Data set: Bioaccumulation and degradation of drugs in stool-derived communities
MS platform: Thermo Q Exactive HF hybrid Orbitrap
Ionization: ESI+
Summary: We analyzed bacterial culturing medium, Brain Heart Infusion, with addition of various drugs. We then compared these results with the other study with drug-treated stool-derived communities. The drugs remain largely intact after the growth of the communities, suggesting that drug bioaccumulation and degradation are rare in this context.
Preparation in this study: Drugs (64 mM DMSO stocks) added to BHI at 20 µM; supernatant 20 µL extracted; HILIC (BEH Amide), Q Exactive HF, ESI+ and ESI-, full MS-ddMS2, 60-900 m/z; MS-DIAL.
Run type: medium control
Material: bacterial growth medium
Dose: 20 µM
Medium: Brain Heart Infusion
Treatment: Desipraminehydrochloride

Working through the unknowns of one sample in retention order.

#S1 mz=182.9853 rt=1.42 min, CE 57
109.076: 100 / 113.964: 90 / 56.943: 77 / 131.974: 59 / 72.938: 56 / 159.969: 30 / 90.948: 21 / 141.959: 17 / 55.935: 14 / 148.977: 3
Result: Likely inorganic or metal-containing ion.

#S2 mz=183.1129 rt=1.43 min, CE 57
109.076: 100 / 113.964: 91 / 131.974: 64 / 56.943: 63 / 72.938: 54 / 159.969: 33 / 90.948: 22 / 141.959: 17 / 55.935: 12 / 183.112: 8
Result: Likely inorganic or metal-containing ion. Possibly formed in the source. The spectrum may be mixed.

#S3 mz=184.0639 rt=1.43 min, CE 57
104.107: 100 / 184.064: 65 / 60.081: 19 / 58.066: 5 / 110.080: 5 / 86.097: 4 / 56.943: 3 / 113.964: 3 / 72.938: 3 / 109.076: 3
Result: Fragments: 104.107 C5H14NO+, 86.097 C5H12N+, 60.081 C3H10N+, 58.066 C3H8N+. Likely choline sulfate, C[N+](C)(C)CCOS(=O)(=O)[O-] (C5H13NO4S, [M+H]+).
Ranked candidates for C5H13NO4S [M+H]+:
choline sulfate, C[N+](C)(C)CCOS(=O)(=O)[O-]: 0.82
other: 0.18

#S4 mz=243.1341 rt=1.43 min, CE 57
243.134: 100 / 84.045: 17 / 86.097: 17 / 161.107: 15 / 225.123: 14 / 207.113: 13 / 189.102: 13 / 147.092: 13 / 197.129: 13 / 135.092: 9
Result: Fragment formulas: 86.097 C5H12N+, 84.045 C4H6NO+. Ion formula probably C11H19N2O4+.
Ranked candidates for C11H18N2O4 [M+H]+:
Pyroglutamylleucine, CC(C)CC(NC(=O)C1CCC(=O)N1)C(=O)O: 0.15
other: 0.85

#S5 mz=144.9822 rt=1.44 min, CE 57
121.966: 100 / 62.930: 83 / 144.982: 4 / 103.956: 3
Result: Likely inorganic or metal-containing ion.

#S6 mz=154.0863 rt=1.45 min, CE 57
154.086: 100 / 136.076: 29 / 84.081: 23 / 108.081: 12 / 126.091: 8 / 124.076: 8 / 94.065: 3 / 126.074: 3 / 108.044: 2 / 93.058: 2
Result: Fragment formulas: 136.076 C8H10NO+, 108.081 C7H10N+, 84.081 C5H10N+. C8H12NO2+; most likely C8H11NO2 as [M+H]+. No structure assigned.

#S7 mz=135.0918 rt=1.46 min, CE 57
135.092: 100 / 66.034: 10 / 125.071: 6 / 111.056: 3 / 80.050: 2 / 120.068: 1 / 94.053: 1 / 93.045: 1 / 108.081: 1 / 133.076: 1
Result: Assigned ions: 80.050 C5H6N+, 66.034 C4H4N+. C8H11N2+; most likely C8H10N2 as [M+H]+. No structure assigned.
Ranked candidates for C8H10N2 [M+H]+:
5,6,7,8-tetrahydroquinoxaline, c1cnc2c(n1)CCCC2: 0.13
2-Allyl-6-methylpyrazine, C=CCc1cncc(C)n1: 0.06
other: 0.81

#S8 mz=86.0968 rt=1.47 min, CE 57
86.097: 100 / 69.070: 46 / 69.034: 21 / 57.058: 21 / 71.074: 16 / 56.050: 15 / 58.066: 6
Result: Assigned ions: 69.070 C5H9+, 56.050 C3H6N+. C5H12N+; most likely C5H11N as [M+H]+. No structure assigned.

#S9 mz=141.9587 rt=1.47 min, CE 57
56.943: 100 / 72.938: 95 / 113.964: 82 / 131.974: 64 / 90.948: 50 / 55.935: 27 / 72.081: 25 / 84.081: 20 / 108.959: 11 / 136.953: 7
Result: Likely inorganic or metal-containing ion.

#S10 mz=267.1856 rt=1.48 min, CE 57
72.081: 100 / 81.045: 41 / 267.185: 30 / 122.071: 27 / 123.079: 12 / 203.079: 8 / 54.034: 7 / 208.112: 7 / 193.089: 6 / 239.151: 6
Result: Fragments: 208.112 C15H14N+, 81.045 C4H5N2+, 72.081 C4H10N+, 54.034 C3H4N+. Tentatively desipramine, CNCCCN1c2ccccc2CCc2ccccc21 (C18H22N2, [M+H]+). The spectrum may be mixed.
Ranked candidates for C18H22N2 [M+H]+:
desipramine, CNCCCN1c2ccccc2CCc2ccccc21: 0.65
Mezepine, CNCCCN1Cc2ccccc2Cc2ccccc21: 0.07
other: 0.28

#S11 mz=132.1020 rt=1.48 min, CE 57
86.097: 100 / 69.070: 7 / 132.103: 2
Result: Fragments: 86.097 C5H12N+, 69.070 C5H9+. C6H14NO2+; most likely C6H13NO2 as [M+H]+. No structure assigned. Likely class: Carboxylic acids and derivatives.
Ranked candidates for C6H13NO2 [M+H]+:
Leucine, CC(C)CC(N)C(=O)O: 0.16
Norleucine, CCCCC(N)C(=O)O: 0.06
Isoleucine, CCC(C)C(N)C(=O)O: 0.03
other: 0.75

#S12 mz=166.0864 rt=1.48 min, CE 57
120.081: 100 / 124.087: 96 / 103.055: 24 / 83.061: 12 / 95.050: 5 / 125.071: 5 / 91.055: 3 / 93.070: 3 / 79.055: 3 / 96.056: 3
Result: Assigned ions: 120.081 C8H10N+, 103.055 C8H7+, 95.050 C6H7O+. Likely Phenylalanine, NC(Cc1ccccc1)C(=O)O (C9H11NO2, [M+H]+). The spectrum may be mixed.
Ranked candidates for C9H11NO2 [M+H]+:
Phenylalanine, NC(Cc1ccccc1)C(=O)O: 0.89
other: 0.11

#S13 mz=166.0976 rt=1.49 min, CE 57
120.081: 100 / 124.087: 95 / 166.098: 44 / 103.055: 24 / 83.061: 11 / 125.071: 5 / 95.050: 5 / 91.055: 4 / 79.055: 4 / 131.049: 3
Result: Peaks explained: 125.071 C6H9N2O+, 124.087 C6H10N3+, 83.061 C4H7N2+. The ion is C8H12N3O+.

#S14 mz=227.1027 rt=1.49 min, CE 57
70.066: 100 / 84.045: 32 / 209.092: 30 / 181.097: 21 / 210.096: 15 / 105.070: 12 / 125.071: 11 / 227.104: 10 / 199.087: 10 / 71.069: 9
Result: Main product ions: 84.045 C4H6NO+, 70.066 C4H8N+. Tentatively Cyclo(Pro-Glu), O=C(O)CCC1NC(=O)C2CCCN2C1=O or a related isomer (C10H14N2O4, [M+H]+).
Ranked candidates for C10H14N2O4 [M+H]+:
Cyclo(Pro-Glu), O=C(O)CCC1NC(=O)C2CCCN2C1=O: 0.57
CC(C(=O)O)N1CC(=O)N2CCCC2C1=O: 0.03
other: 0.40

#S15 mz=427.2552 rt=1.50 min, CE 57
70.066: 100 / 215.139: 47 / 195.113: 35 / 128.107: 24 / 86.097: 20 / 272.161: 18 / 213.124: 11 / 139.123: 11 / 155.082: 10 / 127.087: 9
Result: Assigned ions: 215.139 C10H19N2O3+, 195.113 C10H15N2O2+, 128.107 C7H14NO+, 70.066 C4H8N+. C20H35N4O6+; most likely C20H34N4O6 as [M+H]+. No structure assigned.
Ranked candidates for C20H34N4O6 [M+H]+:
CC(=O)NC(CC(C)C)C(=O)NCC(=O)N1CCCC1C(=O)NC(C(=O)O)C(C)C (in silico): 0.12
other: 0.88

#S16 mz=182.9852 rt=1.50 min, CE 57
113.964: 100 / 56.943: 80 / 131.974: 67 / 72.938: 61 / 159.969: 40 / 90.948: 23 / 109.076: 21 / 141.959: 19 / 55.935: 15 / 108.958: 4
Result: Likely inorganic or metal-containing ion.

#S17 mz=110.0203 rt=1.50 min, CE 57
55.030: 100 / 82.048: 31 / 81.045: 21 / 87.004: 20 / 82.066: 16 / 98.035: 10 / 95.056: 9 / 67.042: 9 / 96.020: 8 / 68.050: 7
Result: Probably not a sample metabolite as such: magnesium adduct ion, MgC2H4N3O+. A better scan would help confirm this.

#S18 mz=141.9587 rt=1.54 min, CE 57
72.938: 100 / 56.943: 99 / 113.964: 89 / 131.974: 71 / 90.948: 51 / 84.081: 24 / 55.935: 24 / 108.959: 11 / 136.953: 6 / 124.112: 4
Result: Likely inorganic or metal-containing ion.

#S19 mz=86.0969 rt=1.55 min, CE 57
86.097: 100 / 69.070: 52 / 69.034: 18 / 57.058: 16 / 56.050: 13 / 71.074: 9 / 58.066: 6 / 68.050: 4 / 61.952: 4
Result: Precursor loses NH3 to 69.070, C2H4 to 58.066. Fragments with one fitting formula: 69.070 C5H9+, 58.066 C3H8N+, 56.050 C3H6N+.

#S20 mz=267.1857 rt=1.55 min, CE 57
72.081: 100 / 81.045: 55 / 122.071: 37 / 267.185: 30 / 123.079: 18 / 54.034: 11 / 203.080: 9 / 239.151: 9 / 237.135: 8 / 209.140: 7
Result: Fragment formulas: 81.045 C4H5N2+, 72.081 C4H10N+, 54.034 C3H4N+. Tentatively desipramine, CNCCCN1c2ccccc2CCc2ccccc21 (C18H22N2, [M+H]+). The spectrum may be mixed.
Ranked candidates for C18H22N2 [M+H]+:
desipramine, CNCCCN1c2ccccc2CCc2ccccc21: 0.65
Mezepine, CNCCCN1Cc2ccccc2Cc2ccccc21: 0.07
other: 0.28

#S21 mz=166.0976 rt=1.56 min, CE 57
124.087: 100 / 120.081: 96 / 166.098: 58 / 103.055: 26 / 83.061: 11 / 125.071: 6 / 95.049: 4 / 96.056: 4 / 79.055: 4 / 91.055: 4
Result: Assigned ions: 124.087 C6H10N3+, 83.061 C4H7N2+. C8H12N3O+; most likely C8H11N3O as [M+H]+. No structure assigned.

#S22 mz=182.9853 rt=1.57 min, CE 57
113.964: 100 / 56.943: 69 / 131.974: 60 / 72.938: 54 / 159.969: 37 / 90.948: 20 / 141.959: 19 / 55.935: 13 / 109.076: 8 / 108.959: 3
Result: Likely inorganic or metal-containing ion.

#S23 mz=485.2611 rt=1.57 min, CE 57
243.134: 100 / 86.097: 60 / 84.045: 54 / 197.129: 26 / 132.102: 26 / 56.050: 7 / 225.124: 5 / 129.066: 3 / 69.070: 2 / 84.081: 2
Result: Main product ions: 243.134 C11H19N2O4+, 86.097 C5H12N+, 84.045 C4H6NO+. Ion formula probably C22H37N4O8+.

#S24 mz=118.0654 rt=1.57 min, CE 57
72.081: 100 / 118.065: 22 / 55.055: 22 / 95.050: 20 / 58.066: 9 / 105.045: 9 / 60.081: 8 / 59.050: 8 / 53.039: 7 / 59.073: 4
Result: The ion is C8H8N+. A better scan would help confirm this. Some main peaks are unassigned, so the spectrum may be mixed. The spectrum may be mixed.

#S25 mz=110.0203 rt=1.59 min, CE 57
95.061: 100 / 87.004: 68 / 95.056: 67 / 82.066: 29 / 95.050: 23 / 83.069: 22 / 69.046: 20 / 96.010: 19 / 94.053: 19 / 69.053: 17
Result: Probably not a sample metabolite as such: magnesium adduct ion, MgC2H4N3O+. A better scan would help confirm this.

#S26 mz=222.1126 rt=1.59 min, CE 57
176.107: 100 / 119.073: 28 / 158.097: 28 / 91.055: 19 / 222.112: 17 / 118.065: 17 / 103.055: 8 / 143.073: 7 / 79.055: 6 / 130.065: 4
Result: Assigned ions: 176.107 C11H14NO+, 158.097 C11H12N+. Tentatively 2-(2-oxopropylamino)-3-phenylpropanoic acid, CC(=O)CNC(Cc1ccccc1)C(=O)O (C12H15NO3, [M+H]+).
Ranked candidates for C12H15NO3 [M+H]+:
2-(2-oxopropylamino)-3-phenylpropanoic acid, CC(=O)CNC(Cc1ccccc1)C(=O)O: 0.65
other: 0.35

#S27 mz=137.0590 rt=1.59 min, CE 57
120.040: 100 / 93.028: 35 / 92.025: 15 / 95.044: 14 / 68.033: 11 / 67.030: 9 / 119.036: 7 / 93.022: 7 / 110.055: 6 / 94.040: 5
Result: Fragments with one fitting formula: 94.040 C4H4N3+, 92.025 C4H2N3+. The spectrum may be mixed.

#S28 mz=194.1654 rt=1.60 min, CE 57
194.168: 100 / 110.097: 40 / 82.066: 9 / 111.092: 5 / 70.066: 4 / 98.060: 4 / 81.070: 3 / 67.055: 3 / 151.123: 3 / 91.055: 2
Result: Tentative formulas, best first: C11H20N3+ (score 0.79, explains 67%). If right, neutral C11H19N3, [M+H]+. Assuming C11H20N3+: peaks explained: 111.092 C6H11N2+, 110.097 C7H12N+, 82.066 C5H8N+.

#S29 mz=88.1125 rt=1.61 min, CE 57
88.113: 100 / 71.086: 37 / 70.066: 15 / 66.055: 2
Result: Ion formula probably C5H14N+. Likely class: Organonitrogen compounds.

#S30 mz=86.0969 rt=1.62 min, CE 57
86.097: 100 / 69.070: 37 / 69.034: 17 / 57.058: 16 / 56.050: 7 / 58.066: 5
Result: Fragment formulas: 69.070 C5H9+, 58.066 C3H8N+, 56.050 C3H6N+. C5H12N+; most likely C5H11N as [M+H]+. No structure assigned.
Ranked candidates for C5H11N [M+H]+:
Piperidine, C1CCNCC1: 0.39
3-methylbutan-1-imine, CC(C)CC=N: 0.10
2-methylbutan-1-imine, CCC(C)C=N: 0.04
other: 0.47

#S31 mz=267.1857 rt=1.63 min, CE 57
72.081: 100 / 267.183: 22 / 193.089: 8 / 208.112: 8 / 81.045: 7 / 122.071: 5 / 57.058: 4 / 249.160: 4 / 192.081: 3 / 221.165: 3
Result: Fragment formulas: 208.112 C15H14N+, 81.045 C4H5N2+, 72.081 C4H10N+. Likely desipramine, CNCCCN1c2ccccc2CCc2ccccc21 (C18H22N2, [M+H]+). Likely class: Benzazepines.
Ranked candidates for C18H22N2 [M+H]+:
desipramine, CNCCCN1c2ccccc2CCc2ccccc21: 0.85
other: 0.15

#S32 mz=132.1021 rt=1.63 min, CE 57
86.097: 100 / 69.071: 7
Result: Fragment formulas: 86.097 C5H12N+, 69.071 C5H9+. C6H14NO2+; most likely C6H13NO2 as [M+H]+. No structure assigned.
Ranked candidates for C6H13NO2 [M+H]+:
Leucine, CC(C)CC(N)C(=O)O: 0.34
Isoleucine, CCC(C)C(N)C(=O)O: 0.11
Norleucine, CCCCC(N)C(=O)O: 0.05
other: 0.50

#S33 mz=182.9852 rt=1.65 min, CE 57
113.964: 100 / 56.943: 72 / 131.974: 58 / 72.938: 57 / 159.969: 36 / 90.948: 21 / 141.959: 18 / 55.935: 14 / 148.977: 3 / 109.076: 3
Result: Likely inorganic or metal-containing ion.

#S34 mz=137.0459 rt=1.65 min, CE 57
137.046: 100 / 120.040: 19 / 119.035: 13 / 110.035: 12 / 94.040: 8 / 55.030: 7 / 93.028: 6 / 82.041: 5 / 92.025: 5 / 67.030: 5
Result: C5H5N4O+; most likely C5H4N4O as [M+H]+. No structure assigned. The spectrum may be mixed.
Ranked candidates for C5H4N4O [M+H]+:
Hypoxanthine, Oc1ncnc2nc[nH]c12: 0.09
Allopurinol, Oc1ncnc2n[nH]cc12: 0.05
other: 0.86
